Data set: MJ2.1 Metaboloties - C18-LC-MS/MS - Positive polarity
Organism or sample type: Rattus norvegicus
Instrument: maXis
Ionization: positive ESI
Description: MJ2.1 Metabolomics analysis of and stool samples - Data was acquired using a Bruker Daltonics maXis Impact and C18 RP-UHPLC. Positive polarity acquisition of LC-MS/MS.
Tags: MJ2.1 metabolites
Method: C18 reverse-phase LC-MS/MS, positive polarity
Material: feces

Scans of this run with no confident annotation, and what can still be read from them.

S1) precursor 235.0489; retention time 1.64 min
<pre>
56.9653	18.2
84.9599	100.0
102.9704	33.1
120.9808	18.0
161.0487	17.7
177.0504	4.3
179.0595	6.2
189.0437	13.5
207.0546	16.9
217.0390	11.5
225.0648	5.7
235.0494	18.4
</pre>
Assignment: Probably not a sample metabolite as such: calcium adduct ion, CaC7H15O6+. Estimated probability 0.77.

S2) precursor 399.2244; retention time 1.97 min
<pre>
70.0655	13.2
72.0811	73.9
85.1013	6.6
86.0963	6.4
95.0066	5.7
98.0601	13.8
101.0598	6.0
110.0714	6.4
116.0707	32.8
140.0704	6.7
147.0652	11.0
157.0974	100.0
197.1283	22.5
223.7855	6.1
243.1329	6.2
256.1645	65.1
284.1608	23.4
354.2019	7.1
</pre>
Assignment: C18H31N4O6+; most likely C18H30N4O6 as [M+H]+. No structure assigned. Estimated probability 0.83.
Annotated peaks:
70.0655 C4H8N+
72.0811 C4H10N+
85.1013 C6H13+
86.0963 C5H12N+
98.0601 C5H8NO+
101.0598 C5H9O2+
110.0714 C5H8N3+
116.0707 C5H10NO2+
140.0704 C7H10NO2+
147.0652 C6H11O4+
157.0974 C7H13N2O2+
197.1283 C10H17N2O2+
243.1329 C11H19N2O4+
256.1645 C12H22N3O3+
284.1608 C13H22N3O4+
354.2019 C17H28N3O5+

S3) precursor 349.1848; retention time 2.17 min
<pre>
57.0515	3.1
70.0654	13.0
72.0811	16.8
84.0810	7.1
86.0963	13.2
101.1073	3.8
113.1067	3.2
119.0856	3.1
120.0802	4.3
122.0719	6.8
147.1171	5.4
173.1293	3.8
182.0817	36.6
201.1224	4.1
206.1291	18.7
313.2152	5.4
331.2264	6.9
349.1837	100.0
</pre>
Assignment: Low-mass fragments fit 147.1171 C11H15+, 120.0802 C8H10N+, 119.0856 C9H11+, 113.1067 C6H13N2+, 101.1073 C5H13N2+, 86.0963 C5H12N+, 84.0810 C5H10N+, 72.0811 C4H10N+, 70.0654 C4H8N+. Possible markers: 86.0963 (leucine or isoleucine immonium), 84.0810 (lysine or pipecolate immonium), 70.0654 (proline immonium).

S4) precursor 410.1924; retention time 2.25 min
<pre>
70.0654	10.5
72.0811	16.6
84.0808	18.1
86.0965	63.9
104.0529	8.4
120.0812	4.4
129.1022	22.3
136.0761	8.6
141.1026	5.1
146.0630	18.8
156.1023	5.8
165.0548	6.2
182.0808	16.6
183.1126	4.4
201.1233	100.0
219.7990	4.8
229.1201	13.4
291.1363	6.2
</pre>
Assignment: [M+H]+ of C19H27N3O7; a weak lead is Asp-Ile-Tyr, CCC(C)C(NC(=O)C(N)CC(=O)O)C(=O)NC(Cc1ccc(O)cc1)C(=O)O or something close to it. Likely class: Polypeptides. Estimated probability 0.52.
Annotated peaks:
70.0654 C4H8N+
72.0811 C4H10N+
84.0808 C5H10N+
86.0965 C5H12N+
120.0812 C8H10N+
129.1022 C6H13N2O+
136.0761 C8H10NO+
141.1026 C7H13N2O+
156.1023 C8H14NO2+
165.0548 C9H9O3+
182.0808 C9H12NO3+
183.1126 C9H15N2O2+
201.1233 C9H17N2O3+
229.1201 C13H15N3O+•
Chance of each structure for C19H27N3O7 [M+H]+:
Asp-Ile-Tyr, CCC(C)C(NC(=O)C(N)CC(=O)O)C(=O)NC(Cc1ccc(O)cc1)C(=O)O: 0.32
Asp-Leu-Tyr, CC(C)CC(NC(=O)C(N)CC(=O)O)C(=O)NC(Cc1ccc(O)cc1)C(=O)O: 0.08
other: 0.60

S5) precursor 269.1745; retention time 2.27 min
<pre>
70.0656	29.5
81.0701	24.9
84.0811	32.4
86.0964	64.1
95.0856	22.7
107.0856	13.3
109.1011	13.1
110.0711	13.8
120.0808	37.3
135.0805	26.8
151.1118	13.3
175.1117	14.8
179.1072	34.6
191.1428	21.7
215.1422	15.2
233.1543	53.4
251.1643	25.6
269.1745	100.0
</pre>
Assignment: Neutral losses: H2O to 251.1643, 2 H2O to 233.1543, 3 H2O to 215.1422. Low-mass fragments fit 151.1118 C10H15O+, 135.0805 C9H11O+, 120.0808 C8H10N+, 110.0711 C5H8N3+, 109.1011 C8H13+, 107.0856 C8H11+, 95.0856 C7H11+, 86.0964 C5H12N+, 84.0811 C5H10N+, 81.0701 C6H9+, 70.0656 C4H8N+. Possible markers: 120.0808 (phenylalanine immonium), 110.0711 (histidine immonium), 86.0964 (leucine or isoleucine immonium).

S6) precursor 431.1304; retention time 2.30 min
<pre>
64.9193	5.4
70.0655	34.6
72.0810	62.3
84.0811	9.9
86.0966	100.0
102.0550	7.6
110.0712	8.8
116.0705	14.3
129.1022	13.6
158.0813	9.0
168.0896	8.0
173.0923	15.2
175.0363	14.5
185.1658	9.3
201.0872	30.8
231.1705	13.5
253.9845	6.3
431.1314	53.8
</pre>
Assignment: Low-mass fragments fit 173.0923 C7H13N2O3+, 158.0813 C7H12NO3+, 116.0705 C5H10NO2+, 110.0712 C5H8N3+, 102.0550 C4H8NO2+, 86.0966 C5H12N+, 84.0811 C5H10N+, 72.0810 C4H10N+, 70.0655 C4H8N+. Possible markers: 86.0966 (leucine or isoleucine immonium), 70.0655 (proline immonium). Candidate ion formulas, none certain: C18H19N6O7+ (score 0.18, explains 87%).

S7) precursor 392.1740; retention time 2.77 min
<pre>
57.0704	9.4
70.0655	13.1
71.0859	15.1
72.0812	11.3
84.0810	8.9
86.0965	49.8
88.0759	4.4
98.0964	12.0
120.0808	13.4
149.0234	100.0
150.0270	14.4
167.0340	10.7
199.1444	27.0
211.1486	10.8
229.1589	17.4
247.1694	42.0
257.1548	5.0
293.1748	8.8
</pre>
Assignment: Low-mass fragments fit 120.0808 C8H10N+, 98.0964 C6H12N+, 86.0965 C5H12N+, 84.0810 C5H10N+, 72.0812 C4H10N+, 71.0859 C5H11+, 70.0655 C4H8N+, 57.0704 C4H9+. Possible markers: 86.0965 (leucine or isoleucine immonium).

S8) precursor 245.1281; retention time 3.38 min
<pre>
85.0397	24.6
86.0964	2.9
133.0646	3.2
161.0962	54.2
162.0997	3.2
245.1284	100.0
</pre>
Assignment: The ion is C14H17N2O2+. A better scan would help confirm this. Estimated probability 0.96.
Annotated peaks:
85.0397 C3H5N2O+
86.0964 C5H12N+
133.0646 C9H9O+
161.0962 C11H13O+
245.1284 C14H17N2O2+ precursor

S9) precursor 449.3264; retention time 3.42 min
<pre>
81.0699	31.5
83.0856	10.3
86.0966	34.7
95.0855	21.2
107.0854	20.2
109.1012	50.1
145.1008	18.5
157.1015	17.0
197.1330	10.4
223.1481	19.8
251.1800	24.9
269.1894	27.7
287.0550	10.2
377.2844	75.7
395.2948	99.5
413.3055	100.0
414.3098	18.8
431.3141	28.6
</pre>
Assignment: Neutral losses: 2 H2O to 413.3055, 3 H2O to 395.2948. Low-mass fragments fit 157.1015 C12H13+, 145.1008 C11H13+, 109.1012 C8H13+, 107.0854 C8H11+, 95.0855 C7H11+, 86.0966 C5H12N+, 83.0856 C6H11+, 81.0699 C6H9+. Possible markers: 86.0966 (leucine or isoleucine immonium).

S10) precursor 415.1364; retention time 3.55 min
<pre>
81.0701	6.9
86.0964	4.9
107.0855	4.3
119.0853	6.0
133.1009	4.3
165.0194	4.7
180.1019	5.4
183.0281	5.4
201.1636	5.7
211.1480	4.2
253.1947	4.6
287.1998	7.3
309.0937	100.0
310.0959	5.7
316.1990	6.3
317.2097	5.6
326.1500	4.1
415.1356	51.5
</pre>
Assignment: Best ion formula, uncertain: C20H24NaO8+. Estimated probability 0.80.
Annotated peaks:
81.0701 C6H9+
107.0855 C8H11+
119.0853 C9H11+
133.1009 C10H13+
183.0281 C8H7O5+
201.1636 C15H21+
211.1480 C16H19+
309.0937 C13H18NaO7+
415.1356 C20H24NaO8+ precursor

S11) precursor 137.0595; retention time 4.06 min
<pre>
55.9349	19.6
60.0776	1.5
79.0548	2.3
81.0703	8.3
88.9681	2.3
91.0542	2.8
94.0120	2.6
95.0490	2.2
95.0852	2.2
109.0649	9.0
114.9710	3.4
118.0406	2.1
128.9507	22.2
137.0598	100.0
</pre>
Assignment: The ion is C8H9O2+.

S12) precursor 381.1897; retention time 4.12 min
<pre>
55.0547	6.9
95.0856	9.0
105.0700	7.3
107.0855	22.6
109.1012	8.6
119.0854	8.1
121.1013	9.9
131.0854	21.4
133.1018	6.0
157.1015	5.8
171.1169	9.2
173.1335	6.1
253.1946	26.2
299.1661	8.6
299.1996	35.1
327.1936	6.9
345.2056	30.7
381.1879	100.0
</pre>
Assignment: Low-mass fragments fit 171.1169 C13H15+, 157.1015 C12H13+, 133.1018 C10H13+, 131.0854 C10H11+, 121.1013 C9H13+, 119.0854 C9H11+, 109.1012 C8H13+, 107.0855 C8H11+, 105.0700 C8H9+, 95.0856 C7H11+, 55.0547 C4H7+.

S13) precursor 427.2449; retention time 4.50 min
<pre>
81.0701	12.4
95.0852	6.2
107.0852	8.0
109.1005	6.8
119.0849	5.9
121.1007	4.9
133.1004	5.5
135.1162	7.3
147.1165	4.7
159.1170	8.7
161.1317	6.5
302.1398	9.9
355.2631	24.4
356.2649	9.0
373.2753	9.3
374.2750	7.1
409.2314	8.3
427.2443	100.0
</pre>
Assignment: C24H36NaO5+; most likely C24H36O5 as [M+Na]+. No structure assigned. A better scan would help confirm this. Estimated probability 0.72.
Annotated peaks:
81.0701 C6H9+
95.0852 C7H11+
107.0852 C8H11+
109.1005 C8H13+
119.0849 C9H11+
121.1007 C9H13+
133.1004 C10H13+
135.1162 C10H15+
147.1165 C11H15+
159.1170 C12H15+
161.1317 C12H17+
427.2443 C24H36NaO5+ precursor

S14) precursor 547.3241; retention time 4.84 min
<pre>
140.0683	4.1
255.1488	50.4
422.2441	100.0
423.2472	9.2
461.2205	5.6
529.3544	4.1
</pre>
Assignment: C32H43N4O4+; most likely C32H42N4O4 as [M+H]+. No structure assigned. Likely class: Tetrapyrroles and derivatives. Estimated probability 0.78.
Annotated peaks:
255.1488 C16H19N2O+
422.2441 C25H32N3O3+
461.2205 C26H29N4O4+

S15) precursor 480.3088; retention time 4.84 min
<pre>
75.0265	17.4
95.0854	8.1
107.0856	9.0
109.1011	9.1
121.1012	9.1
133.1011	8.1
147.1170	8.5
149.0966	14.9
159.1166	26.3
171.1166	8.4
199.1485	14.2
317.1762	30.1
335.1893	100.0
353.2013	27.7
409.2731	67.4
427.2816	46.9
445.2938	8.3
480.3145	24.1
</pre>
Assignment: Low-mass fragments fit 171.1166 C13H15+, 159.1166 C12H15+, 149.0966 C10H13O+, 147.1170 C11H15+, 133.1011 C10H13+, 121.1012 C9H13+, 109.1011 C8H13+, 107.0856 C8H11+, 95.0854 C7H11+.

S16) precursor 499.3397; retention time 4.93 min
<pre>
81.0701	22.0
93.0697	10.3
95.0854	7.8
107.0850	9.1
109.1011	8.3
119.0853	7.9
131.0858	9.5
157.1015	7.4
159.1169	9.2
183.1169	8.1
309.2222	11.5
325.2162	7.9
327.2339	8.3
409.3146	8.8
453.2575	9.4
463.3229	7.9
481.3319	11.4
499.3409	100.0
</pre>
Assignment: Low-mass fragments fit 159.1169 C12H15+, 157.1015 C12H13+, 131.0858 C10H11+, 119.0853 C9H11+, 109.1011 C8H13+, 107.0850 C8H11+, 95.0854 C7H11+, 93.0697 C7H9+, 81.0701 C6H9+.

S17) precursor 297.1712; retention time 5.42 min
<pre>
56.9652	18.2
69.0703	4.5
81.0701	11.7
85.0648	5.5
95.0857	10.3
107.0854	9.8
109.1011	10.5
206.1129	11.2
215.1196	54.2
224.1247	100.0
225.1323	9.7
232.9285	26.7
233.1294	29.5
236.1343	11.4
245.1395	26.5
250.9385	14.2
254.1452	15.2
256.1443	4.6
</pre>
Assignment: Low-mass fragments fit 109.1011 C8H13+, 107.0854 C8H11+, 95.0857 C7H11+, 85.0648 C5H9O+, 81.0701 C6H9+.

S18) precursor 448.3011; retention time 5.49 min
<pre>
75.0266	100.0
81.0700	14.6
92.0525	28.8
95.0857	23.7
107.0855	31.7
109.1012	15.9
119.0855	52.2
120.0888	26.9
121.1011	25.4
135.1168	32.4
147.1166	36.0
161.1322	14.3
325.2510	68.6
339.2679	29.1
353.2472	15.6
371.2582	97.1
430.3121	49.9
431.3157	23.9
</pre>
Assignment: Low-mass fragments fit 161.1322 C12H17+, 147.1166 C11H15+, 135.1168 C10H15+, 121.1011 C9H13+, 119.0855 C9H11+, 109.1012 C8H13+, 107.0855 C8H11+, 95.0857 C7H11+, 81.0700 C6H9+.

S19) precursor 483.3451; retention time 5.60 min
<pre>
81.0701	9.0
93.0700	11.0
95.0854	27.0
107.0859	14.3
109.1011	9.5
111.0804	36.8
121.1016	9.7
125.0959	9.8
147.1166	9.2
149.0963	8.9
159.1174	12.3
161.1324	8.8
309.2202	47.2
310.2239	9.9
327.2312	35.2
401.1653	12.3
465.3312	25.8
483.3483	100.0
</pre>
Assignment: Candidate ion formulas, none certain: C31H47O4+ (score 0.80, explains 81%); C29H48NaO4+ (score 0.14, explains 81%). Under C31H47O4+: assigned ions: 327.2312 C22H31O2+, 309.2202 C22H29O+, 161.1324 C12H17+, 159.1174 C12H15+, 149.0963 C10H13O+, 147.1166 C11H15+, 125.0959 C8H13O+, 121.1016 C9H13+, 111.0804 C7H11O+, 109.1011 C8H13+, 107.0859 C8H11+, 95.0854 C7H11+, 93.0700 C7H9+, 81.0701 C6H9+.

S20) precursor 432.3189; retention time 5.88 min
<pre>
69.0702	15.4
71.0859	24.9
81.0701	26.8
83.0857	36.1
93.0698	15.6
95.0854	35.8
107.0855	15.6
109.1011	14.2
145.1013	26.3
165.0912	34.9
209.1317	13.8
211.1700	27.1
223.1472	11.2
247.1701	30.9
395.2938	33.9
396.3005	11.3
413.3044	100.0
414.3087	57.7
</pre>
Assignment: The ion is C27H43O4+. What was isolated is the M+1 isotope of that ion. Estimated probability 0.96.

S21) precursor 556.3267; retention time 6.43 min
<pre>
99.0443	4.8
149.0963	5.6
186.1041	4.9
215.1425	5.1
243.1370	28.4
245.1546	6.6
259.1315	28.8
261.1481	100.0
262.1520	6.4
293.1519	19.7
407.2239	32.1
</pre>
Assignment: Best ion formula, uncertain: C32H46NO7+. Estimated probability 0.71.
Annotated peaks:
99.0443 C5H7O2+
149.0963 C10H13O+
215.1425 C15H19O+
243.1370 C16H19O2+
245.1546 C16H21O2+
259.1315 C16H19O3+
261.1481 C16H21O3+

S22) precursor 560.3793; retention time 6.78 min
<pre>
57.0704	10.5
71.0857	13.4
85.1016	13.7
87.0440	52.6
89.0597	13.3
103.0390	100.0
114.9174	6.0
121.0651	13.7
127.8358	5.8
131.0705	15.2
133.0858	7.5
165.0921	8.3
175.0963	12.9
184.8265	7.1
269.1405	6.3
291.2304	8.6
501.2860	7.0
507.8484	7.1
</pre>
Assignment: [M+NH4]+ of C29H50O9; a weak lead is CCCCCCCCCc1ccc(OCCOCCOCCOCCOCCOCCOCC(=O)O)cc1 or something close to it. Estimated probability 0.52.
Annotated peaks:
57.0704 C4H9+
71.0857 C5H11+
85.1016 C6H13+
87.0440 C4H7O2+
89.0597 C4H9O2+
103.0390 C4H7O3+
121.0651 C8H9O+
131.0705 C6H11O3+
133.0858 C6H13O3+
175.0963 C8H15O4+
291.2304 C19H31O2+
Chance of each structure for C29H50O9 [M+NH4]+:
CCCCCCCCCc1ccc(OCCOCCOCCOCCOCCOCCOCC(=O)O)cc1: 0.36
CCC(C)CCC(CC)c1ccc(OCCOCCOCCOCCOCCOCCOCC(=O)O)cc1: 0.08
other: 0.56

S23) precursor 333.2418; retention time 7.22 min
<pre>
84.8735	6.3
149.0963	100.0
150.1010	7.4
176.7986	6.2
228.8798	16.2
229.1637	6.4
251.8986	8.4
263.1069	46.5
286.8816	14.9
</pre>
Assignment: Best ion formula, uncertain: C21H33O3+. Estimated probability 0.71.
Annotated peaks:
149.0963 C10H13O+

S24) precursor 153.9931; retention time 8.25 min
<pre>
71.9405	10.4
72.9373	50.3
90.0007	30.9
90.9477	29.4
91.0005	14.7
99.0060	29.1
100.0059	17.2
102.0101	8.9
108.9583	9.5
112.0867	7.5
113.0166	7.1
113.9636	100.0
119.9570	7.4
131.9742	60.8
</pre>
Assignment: Probably not a sample metabolite as such: iron adduct ion, FeC3H6N4+. Estimated probability 0.92.

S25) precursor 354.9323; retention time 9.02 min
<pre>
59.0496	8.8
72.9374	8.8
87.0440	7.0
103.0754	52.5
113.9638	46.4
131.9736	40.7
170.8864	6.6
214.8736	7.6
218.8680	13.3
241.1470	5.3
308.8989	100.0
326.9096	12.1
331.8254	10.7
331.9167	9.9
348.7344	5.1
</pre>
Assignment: Likely inorganic or metal-containing ion. Estimated probability 0.80.
